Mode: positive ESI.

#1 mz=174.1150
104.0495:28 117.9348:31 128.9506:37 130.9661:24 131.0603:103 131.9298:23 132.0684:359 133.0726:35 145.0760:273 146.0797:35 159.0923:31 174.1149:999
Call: By mass alone: 104.0495 C7H6N+. Eluted at 2.0 min.

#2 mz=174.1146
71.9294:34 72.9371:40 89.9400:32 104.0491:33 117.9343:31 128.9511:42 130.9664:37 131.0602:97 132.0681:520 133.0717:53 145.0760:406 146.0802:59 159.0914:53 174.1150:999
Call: By mass alone: 104.0491 C7H6N+. Eluted at 3.7 min.

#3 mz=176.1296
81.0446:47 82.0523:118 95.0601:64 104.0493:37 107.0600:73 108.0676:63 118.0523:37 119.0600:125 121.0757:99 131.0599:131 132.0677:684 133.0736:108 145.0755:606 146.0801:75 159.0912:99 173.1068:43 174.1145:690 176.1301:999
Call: By mass alone: 119.0600 C7H7N2+, 107.0600 C6H7N2+, 104.0493 C7H6N+. Eluted at 5.3 min.

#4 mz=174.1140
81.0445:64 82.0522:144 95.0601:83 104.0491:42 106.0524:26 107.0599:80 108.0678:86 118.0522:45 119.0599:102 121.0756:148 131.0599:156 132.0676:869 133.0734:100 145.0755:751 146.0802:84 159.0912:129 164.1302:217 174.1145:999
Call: By mass alone: 131.0599 C8H7N2+, 119.0599 C7H7N2+, 107.0599 C6H7N2+, 95.0601 C5H7N2+. Eluted at 5.3 min.

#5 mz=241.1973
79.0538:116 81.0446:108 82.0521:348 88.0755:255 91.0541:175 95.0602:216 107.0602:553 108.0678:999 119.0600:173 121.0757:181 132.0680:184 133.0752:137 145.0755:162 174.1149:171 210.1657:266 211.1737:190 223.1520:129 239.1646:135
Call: Unknown. Eluted at 5.8 min.

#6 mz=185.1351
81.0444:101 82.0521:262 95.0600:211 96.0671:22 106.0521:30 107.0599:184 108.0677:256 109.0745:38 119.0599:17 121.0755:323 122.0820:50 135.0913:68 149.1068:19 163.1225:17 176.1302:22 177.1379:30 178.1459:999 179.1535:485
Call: Unassigned. Eluted at 5.8 min.

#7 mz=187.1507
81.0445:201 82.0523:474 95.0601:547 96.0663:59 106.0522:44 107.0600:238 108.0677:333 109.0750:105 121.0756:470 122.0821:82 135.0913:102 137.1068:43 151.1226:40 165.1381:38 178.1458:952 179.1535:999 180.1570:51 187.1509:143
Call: No annotation. Eluted at 5.9 min.

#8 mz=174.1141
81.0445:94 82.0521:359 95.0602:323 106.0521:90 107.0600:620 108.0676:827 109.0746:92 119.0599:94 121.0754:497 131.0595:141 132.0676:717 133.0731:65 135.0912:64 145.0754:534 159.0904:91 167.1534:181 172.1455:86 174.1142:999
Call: Precursor loses C5H8 to 106.0521. By mass alone: 119.0599 C7H7N2+, 107.0600 C6H7N2+, 95.0602 C5H7N2+. Eluted at 5.9 min.

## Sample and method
Organism: Spongionella (sponge)
Study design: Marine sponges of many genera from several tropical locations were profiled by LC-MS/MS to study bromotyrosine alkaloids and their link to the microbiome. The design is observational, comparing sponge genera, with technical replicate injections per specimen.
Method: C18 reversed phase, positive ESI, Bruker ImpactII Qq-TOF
Setting: Solomon Islands
Material: frozen sponge tissue
Extract: dichloromethane-methanol (1:1)
Dataset: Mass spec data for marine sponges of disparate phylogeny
